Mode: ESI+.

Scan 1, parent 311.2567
**major [over 10%]** 55.0546 [C4H7+] / 57.0339 [C3H5O+] / 67.0545 [C5H7+] / 69.0701 [C5H9+] / 71.0859 [C5H11+] / 81.0700 [C6H9+] / 83.0856 [C6H11+] / 95.0854 [C7H11+] / 97.1012 [C7H13+] / 109.1011 [C8H13+] / 121.1008 [C9H13+] / 135.1168 [C10H15+] / 311.2572 [precursor]
**minor [up to 10%]** 57.0703 [C4H9+] / 65.0446 / 81.0153 / 93.0704 [C7H9+] / 237.2217 [C16H29O+]
What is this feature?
A weak lead: MG 16:1, C19H36O4, [M+H-H2O]+. Confidence 0.52. Retention time: 426 s.

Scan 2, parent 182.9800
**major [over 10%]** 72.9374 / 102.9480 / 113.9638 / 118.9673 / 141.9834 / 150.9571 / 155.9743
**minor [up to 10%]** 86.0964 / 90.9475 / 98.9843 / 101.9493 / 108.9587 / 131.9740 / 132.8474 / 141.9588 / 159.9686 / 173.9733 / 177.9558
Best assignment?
Likely inorganic or metal-containing ion. Confidence 0.80. Retention time: 427 s.

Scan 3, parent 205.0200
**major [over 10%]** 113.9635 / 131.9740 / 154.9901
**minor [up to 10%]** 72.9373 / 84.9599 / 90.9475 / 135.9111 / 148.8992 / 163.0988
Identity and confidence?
Likely inorganic or metal-containing ion. Confidence 0.80. Retention time: 427 s.

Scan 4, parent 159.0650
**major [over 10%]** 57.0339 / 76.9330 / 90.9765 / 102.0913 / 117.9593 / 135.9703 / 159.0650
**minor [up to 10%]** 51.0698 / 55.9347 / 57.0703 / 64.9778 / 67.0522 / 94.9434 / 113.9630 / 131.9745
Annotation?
Likely inorganic or metal-containing ion. This scan alone may not settle the call. Confidence 0.78. Retention time: 427 s.

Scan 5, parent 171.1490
**major [over 10%]** 72.0446 [C3H6NO+] / 83.0855 [C6H11+] / 88.9526 / 89.0709 [C3H9N2O+] / 130.9662 / 148.9769 / 171.1490 [precursor]
**minor [up to 10%]** 89.9399 / 116.9717 / 125.9607
Which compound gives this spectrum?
[M+H]+ of C9H18N2O; a weak lead is 3-Cyclohexyl-1,1-dimethylurea, CN(C)C(=O)NC1CCCCC1 or something close to it. Confidence 0.50. Retention time: 428 s.
Possible structures for C9H18N2O [M+H]+ (probability): 3-Cyclohexyl-1,1-dimethylurea, CN(C)C(=O)NC1CCCCC1 37%; something else 63%

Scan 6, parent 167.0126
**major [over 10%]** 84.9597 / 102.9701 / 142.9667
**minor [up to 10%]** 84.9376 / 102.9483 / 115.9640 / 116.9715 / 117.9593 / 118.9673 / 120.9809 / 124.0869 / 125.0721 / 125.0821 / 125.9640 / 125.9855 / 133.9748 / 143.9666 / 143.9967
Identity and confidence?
Likely inorganic or metal-containing ion. Confidence 0.80. Retention time: 428 s.

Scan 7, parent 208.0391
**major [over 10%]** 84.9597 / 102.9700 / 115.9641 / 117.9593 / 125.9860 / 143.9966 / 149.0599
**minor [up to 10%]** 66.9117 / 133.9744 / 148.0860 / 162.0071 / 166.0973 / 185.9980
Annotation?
Probably not a sample metabolite as such: calcium adduct ion, CaC7H10N3O2+. Confidence 0.80. Retention time: 428 s.

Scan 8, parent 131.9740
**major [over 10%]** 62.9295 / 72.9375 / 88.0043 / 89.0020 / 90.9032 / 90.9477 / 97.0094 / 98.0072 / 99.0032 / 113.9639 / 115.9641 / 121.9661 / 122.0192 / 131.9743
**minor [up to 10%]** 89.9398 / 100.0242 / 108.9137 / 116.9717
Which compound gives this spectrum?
Probably not a sample metabolite as such: iron adduct ion, FeC2H6NO2+. This scan alone may not settle the call. Confidence 0.95. Retention time: 429 s.

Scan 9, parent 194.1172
**major [over 10%]** 58.0655 [C3H8N+] / 135.0439 [C8H7O2+] / 194.1173 [precursor]
**minor [up to 10%]** 64.9777 / 71.9521 / 107.0491 / 111.9682 / 112.9667 / 112.9778 / 129.9789 / 130.9667 / 130.9892 / 136.0471 / 148.9776
What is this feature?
[M]+ of C11H16NO2; best candidate, uncertain: (4-carboxyphenyl)methyl-trimethylazanium, C[N+](C)(C)Cc1ccc(C(=O)O)cc1. Confidence 0.57. Retention time: 429 s.
Possible structures for C11H16NO2 [M]+ (probability): (4-carboxyphenyl)methyl-trimethylazanium, C[N+](C)(C)Cc1ccc(C(=O)O)cc1 57%; (3-carboxyphenyl)methyl-trimethylazanium, C[N+](C)(C)Cc1cccc(C(=O)O)c1 6%; something else 37%

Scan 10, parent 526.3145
**major [over 10%]** 57.0703 [C4H9+] / 88.0393 [C3H6NO2+] / 104.1069 [C5H14NO+] / 106.0498 [C3H8NO3+] / 155.0104 [C3H8O5P+] / 184.0733 [C5H15NO4P+] / 341.3054 [C21H41O3+]
**minor [up to 10%]** 60.0448 [C2H6NO+] / 67.0552 / 71.0856 [C5H11+] / 81.0700 [C6H9+] / 83.0855 [C6H11+] / 85.1009 [C6H13+] / 98.9841 [H4O4P+] / 342.3087 / 367.0712 / 421.2727 / 484.9107
What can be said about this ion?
A weak lead: LPS 18:0, C24H48NO9P, [M+H]+. Confidence 0.91. Retention time: 429 s.

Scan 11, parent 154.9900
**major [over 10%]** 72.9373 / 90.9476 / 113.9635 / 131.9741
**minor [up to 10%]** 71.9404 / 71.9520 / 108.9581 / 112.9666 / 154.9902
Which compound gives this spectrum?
Likely inorganic or metal-containing ion. Confidence 0.80. Retention time: 433 s.

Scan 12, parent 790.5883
**major [over 10%]** 89.0597 [C4H9O2+] / 133.0857 [C6H13O3+] / 177.1120 [C8H17O4+] / 184.0731 [C9H12O4+•]
**minor [up to 10%]** 57.0883 / 87.0438 [C4H7O2+] / 131.0695 [C6H11O3+] / 295.9585 / 355.9621 / 391.8450
Best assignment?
Best ion formula, uncertain: C39H84NO14+. Confidence 0.58. Retention time: 434 s.
Possible structures for C39H80O14 [M+NH4]+ (probability): CCCCCCCCCCCCCOCCOCCOCCOCCOCCOCCOCCOCCOCCOCCOCCOCCOCCO 47%; something else 53%

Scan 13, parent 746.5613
**major [over 10%]** 89.0596 [C4H9O2+] / 133.0857 [C6H13O3+] / 177.1124 [C8H17O4+] / 184.0727 [C9H12O4+•]
**minor [up to 10%]** 60.9931 / 87.0441 [C4H7O2+] / 131.0701 / 261.0659 / 293.9978 / 701.6719 / 722.7327 / 730.3427
What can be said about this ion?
Ion C37H80NO13+, likely [M+NH4]+ of C37H76O13; structure open. Likely class: Organooxygen compounds. Confidence 0.89. Retention time: 435 s.
Possible structures for C37H76O13 [M+NH4]+ (probability): CCCCCCCCCCCCCOCCOCCOCCOCCOCCOCCOCCOCCOCCOCCOCCOCCO 46%; CC(C)CCCCCCCCCCOCCOCCOCCOCCOCCOCCOCCOCCOCCOCCOCCOCCO 4%; something else 50%

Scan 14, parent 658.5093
**major [over 10%]** 89.0597 [C4H9O2+] / 133.0858 [C6H13O3+] / 177.1121 [C8H17O4+]
**minor [up to 10%]** 79.9910 / 87.0440 [C4H7O2+] / 106.0595 / 131.0701 / 134.0884 / 139.9784 / 184.1702 / 283.1738 / 347.7838 / 442.8656 / 459.2776 / 522.5977
What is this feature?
Ion C33H72NO11+, likely [M+NH4]+ of C33H68O11; structure open. Likely class: Organooxygen compounds. Confidence 0.78. Retention time: 437 s.
Possible structures for C33H68O11 [M+NH4]+ (probability): C13-Alcohol-10-ethoxylate, CCCCCCCCCCCCCOCCOCCOCCOCCOCCOCCOCCOCCOCCOCCO 23%; CCCCCCCCCCCC(C)OCCOCCOCCOCCOCCOCCOCCOCCOCCOCCO 20%; CC(C)CCCCCCCCCCOCCOCCOCCOCCOCCOCCOCCOCCOCCOCCO 5%; something else 52%

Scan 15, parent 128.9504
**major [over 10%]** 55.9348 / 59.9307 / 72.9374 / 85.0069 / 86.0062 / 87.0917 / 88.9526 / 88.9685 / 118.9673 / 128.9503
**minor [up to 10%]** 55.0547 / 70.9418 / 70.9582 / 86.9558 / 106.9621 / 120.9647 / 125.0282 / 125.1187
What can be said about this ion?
Likely inorganic or metal-containing ion. Confidence 0.80. Retention time: 437 s.

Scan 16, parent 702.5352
**major [over 10%]** 89.0597 [C4H9O2+] / 133.0857 [C6H13O3+] / 177.1119 [C8H17O4+]
**minor [up to 10%]** 73.0649 / 87.0439 [C4H7O2+] / 90.0629 / 117.0908 / 131.0693 / 184.0734 / 221.1385 / 283.1768 / 503.3078
Which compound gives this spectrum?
Best ion formula, uncertain: C35H76NO12+. Confidence 0.58. Retention time: 437 s.
Possible structures for C35H72O12 [M+NH4]+ (probability): CCCCCCCCCCCCCOCCOCCOCCOCCOCCOCCOCCOCCOCCOCCOCCO 41%; something else 59%

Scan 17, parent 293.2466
**major [over 10%]** 67.0545 [C5H7+] / 81.0699 [C6H9+] / 95.0854 [C7H11+] / 109.1009 [C8H13+] / 123.1164 [C9H15+] / 135.1167 [C10H15+] / 137.1324 [C10H17+] / 293.2496 [precursor]
**minor [up to 10%]** 55.0547 [C4H7+] / 69.0701 [C5H9+] / 93.0696 [C7H9+] / 107.0851 [C8H11+] / 121.1009 [C9H13+] / 147.1163 [C11H15+] / 149.1323 [C11H17+] / 161.1324 [C12H17+] / 173.1325 / 243.2106 [C18H27+]
What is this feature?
Likely the lipid FA 18:3 methyl ester (C19H32O2, [M+H]+). Confidence 0.73. Retention time: 438 s.

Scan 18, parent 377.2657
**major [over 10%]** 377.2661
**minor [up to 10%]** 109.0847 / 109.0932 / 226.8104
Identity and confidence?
Ion formula C21H38NaO4+; adduct and structure open. This ion alone may not settle the call. Retention time: 440 s.

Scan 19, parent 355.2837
**major [over 10%]** 55.0546 [C4H7+] / 67.0544 [C5H7+] / 69.0701 [C5H9+] / 81.0699 [C6H9+] / 83.0856 [C6H11+] / 95.0855 [C7H11+] / 97.1010 [C7H13+] / 107.0855 [C8H11+] / 109.1008 [C8H13+] / 111.1168 [C8H15+] / 121.1010 [C9H13+] / 123.1166 [C9H15+] / 135.1162 [C10H15+] / 149.1324 [C11H17+] / 245.2263 [C18H29+] / 263.2362 [C18H31O+] / 337.2730 [C21H37O3+] / 355.2833 [precursor]
Which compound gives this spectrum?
Ion C21H39O4+, likely [M+H]+ of C21H38O4; structure open. Confidence 0.96. Retention time: 440 s.

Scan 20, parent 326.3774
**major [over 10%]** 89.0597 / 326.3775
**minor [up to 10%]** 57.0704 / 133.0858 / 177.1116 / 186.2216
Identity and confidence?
Ion formula C22H48N+; adduct and structure open. Retention time: 442 s.

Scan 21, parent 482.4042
**major [over 10%]** 89.0596 / 133.0857 / 177.1119 / 283.1744 [C12H27O7+]
**minor [up to 10%]** 57.0702 / 71.0857 / 90.0629 / 107.0701 / 134.0891 / 195.1228 / 239.1484 / 284.1767
Identity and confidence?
Ion C25H56NO7+, likely [M+NH4]+ of C25H52O7; structure open. Likely class: Organooxygen compounds. Confidence 0.89. Retention time: 443 s.
Possible structures for C25H52O7 [M+NH4]+ (probability): CCCCCCCCCCCCCOCCOCCOCCOCCOCCOCCO 27%; CCCCCCCCCCCC(C)OCCOCCOCCOCCOCCOCCO (in silico) 8%; something else 65%

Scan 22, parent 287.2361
**major [over 10%]** 91.0542 [C7H7+] / 105.0699 [C8H9+] / 117.0695 [C9H9+] / 131.0856 [C10H11+] / 133.1008 [C10H13+] / 145.1010 [C11H13+] / 157.1012 [C12H13+] / 171.1165 [C13H15+] / 185.1324 [C14H17+] / 203.1794 [C15H23+] / 269.2255 [C20H29+] / 287.2363 [precursor]
**minor [up to 10%]** 71.0857 [C5H11+] / 121.1011 [C9H13+] / 175.1487 [C13H19+] / 187.1479 [C14H19+] / 199.1476 [C15H19+] / 213.1632 [C16H21+]
Annotation?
Ion C20H31O+, likely [M+H-H2O]+ of C20H32O2; structure open. Confidence 0.86. Retention time: 443 s.

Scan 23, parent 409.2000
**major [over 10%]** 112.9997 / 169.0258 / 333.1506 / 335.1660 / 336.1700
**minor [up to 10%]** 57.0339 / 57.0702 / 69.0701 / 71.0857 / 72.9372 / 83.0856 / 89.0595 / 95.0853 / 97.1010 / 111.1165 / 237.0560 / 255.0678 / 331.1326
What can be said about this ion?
Best ion formula, uncertain: C25H29O5+. The call may need more than this one scan. Retention time: 446 s.

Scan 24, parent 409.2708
**major [over 10%]** 57.0339 [C3H5O+] / 83.0858 [C6H11+] / 112.9996 [CH6O4P+] / 169.0258 [C4H10O5P+]
**minor [up to 10%]** 57.0703 [C4H9+] / 67.0543 / 69.0702 [C5H9+] / 71.0858 [C5H11+] / 81.0697 / 85.1010 / 95.0853 / 97.1010 [C7H13+] / 108.0141 / 109.1011 / 164.0012
What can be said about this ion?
Ion C20H42O6P+, likely [M+H]+ of C20H41O6P; structure open. Confidence 0.90. Retention time: 449 s.
Possible structures for C20H41O6P [M+H]+ (probability): CCCCCCCCCCCCCCCC1OCC(COP(=O)(O)OC)O1 (in silico) 19%; something else 81%

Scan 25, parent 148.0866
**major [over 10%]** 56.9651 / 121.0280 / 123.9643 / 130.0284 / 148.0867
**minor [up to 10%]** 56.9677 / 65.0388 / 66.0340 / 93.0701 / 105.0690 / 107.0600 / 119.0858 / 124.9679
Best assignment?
Best ion formula, uncertain: C8H10N3+. Retention time: 450 s.

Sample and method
Species: Mus musculus
MS platform: Q Exactive
Preparation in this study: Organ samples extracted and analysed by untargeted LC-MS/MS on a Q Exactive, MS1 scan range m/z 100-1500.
Sex: female
Study: ABX 3D Mouse Plates 22-28
Accession: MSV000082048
